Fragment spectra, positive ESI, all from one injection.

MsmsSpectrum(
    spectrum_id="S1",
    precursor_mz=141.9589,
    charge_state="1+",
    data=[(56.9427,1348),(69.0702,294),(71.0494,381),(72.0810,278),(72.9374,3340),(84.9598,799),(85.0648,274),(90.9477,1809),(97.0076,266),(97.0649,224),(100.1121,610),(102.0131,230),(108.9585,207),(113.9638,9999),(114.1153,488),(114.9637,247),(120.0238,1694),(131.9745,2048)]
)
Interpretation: Reads as inorganic or metal-containing ion. Retention 2.1 min.

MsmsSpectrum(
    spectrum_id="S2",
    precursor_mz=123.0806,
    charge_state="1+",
    data=[(55.0547,292),(55.9348,260),(56.9652,1683),(67.0545,1922,"C5H7+"),(70.0128,2373),(79.0180,7294,"C5H3O+"),(79.0543,2556,"C6H7+"),(80.0496,317),(80.0577,272),(81.0700,2575,"C6H9+"),(82.0139,561),(82.0651,244),(83.0604,472),(88.0231,3132),(93.0698,743,"C7H9+"),(95.0492,1499,"C6H7O+"),(95.0855,4167,"C7H11+"),(96.0444,446),(100.0244,1843),(105.0337,287),(105.0699,821,"C8H9+"),(123.0805,9999,"C8H11O+ (precursor)")]
)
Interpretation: Ion C8H11O+, likely [M+H]+ of C8H10O; structure open. Retention 2.2 min.

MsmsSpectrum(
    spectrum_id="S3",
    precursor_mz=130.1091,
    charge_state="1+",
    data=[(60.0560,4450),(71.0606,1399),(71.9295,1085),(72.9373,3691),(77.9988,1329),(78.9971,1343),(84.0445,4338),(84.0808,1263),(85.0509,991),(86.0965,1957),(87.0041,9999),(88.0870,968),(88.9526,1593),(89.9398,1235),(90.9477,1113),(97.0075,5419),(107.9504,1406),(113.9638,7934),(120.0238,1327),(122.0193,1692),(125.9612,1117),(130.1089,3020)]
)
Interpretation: Ion C4H12N5+, likely [M+H]+ of C4H11N5; structure open. Some main peaks are unassigned, so the spectrum may be mixed. Retention 2.2 min.

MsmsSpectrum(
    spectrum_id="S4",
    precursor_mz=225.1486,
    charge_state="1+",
    data=[(71.0495,3000,"C4H7O+"),(85.0649,2946,"C5H9O+"),(90.9766,8803),(93.0699,3210,"C7H9+"),(95.0491,5429,"C6H7O+"),(97.0648,4055,"C6H9O+"),(99.0441,4353,"C5H7O2+"),(99.0805,2741,"C6H11O+"),(109.0650,2563,"C7H9O+"),(109.1013,2866,"C8H13+"),(119.0857,2866,"C9H11+"),(121.1015,3911,"C9H13+"),(123.0806,9999,"C8H11O+"),(125.0601,2636,"C7H9O2+"),(133.1016,3493,"C10H13+"),(149.0963,4814,"C10H13O+"),(151.1119,3779,"C10H15O+"),(153.0911,2685,"C9H13O2+"),(167.0702,4362,"C9H11O3+"),(207.1384,3037,"C13H19O2+"),(209.0811,2317),(209.1542,3923)]
)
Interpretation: Ion C13H21O3+, likely [M+H]+ of C13H20O3; structure open. Retention 2.3 min.

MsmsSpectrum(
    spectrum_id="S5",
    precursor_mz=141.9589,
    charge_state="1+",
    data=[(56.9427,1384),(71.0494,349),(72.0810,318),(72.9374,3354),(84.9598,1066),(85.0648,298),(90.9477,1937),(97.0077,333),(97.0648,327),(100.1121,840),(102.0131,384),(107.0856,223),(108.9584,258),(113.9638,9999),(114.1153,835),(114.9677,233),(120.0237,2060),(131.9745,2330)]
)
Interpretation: Reads as inorganic or metal-containing ion. Retention 2.3 min.

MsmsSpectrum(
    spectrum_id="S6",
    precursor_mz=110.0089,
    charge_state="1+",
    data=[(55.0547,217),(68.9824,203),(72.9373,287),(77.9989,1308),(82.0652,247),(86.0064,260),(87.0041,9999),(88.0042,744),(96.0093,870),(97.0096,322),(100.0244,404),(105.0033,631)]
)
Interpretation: Reads as magnesium adduct ion (MgC3H4NO2+). Retention 2.3 min.

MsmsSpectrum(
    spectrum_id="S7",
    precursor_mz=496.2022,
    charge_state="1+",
    data=[(70.0654,899),(72.0810,1568),(86.0965,1577),(86.1012,701),(97.0284,1054,"C5H5O2+"),(111.0211,637),(115.0392,912,"C5H7O3+"),(116.1082,680),(153.0546,1954,"C8H9O3+"),(157.0965,731),(185.0811,9999,"C9H13O4+"),(186.0851,939),(193.8691,798),(209.0816,1107,"C11H13O4+"),(227.0912,1560,"C11H15O5+"),(239.8884,1024),(262.9324,875),(265.1060,740),(269.7942,823),(352.9631,773),(369.2310,788),(461.1560,892)]
)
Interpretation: [M+NH4]+ of C20H30O13; a weak lead is COc1cc(OC2OC(COC3OCC(O)C(O)C3O)C(O)C(O)C2O)cc(OC)c1OC or something close to it. Retention 2.3 min.

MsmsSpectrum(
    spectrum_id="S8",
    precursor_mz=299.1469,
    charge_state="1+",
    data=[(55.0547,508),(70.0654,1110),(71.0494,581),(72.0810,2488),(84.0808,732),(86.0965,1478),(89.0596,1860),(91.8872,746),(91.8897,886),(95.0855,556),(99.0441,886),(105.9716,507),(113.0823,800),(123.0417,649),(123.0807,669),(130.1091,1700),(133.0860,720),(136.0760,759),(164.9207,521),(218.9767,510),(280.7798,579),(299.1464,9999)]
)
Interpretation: By mass alone: 136.0760 C8H10NO+, 133.0860 C6H13O3+, 123.0807 C8H11O+, 113.0823 C4H9N4+, 99.0441 C5H7O2+, 95.0855 C7H11+, 89.0596 C4H9O2+, 86.0965 C5H12N+, 84.0808 C5H10N+, 72.0810 C4H10N+, 71.0494 C4H7O+, 70.0654 C4H8N+, 55.0547 C4H7+. Retention 2.3 min.

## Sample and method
Organism: Homo sapiens
Acquired on: Q Exactive
Preparation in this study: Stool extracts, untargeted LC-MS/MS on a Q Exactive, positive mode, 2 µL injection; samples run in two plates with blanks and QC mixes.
Clinical group: schizophrenia
Material: stool
Method: positive mode, Q Exactive
Title: Schizophrenia and aging study
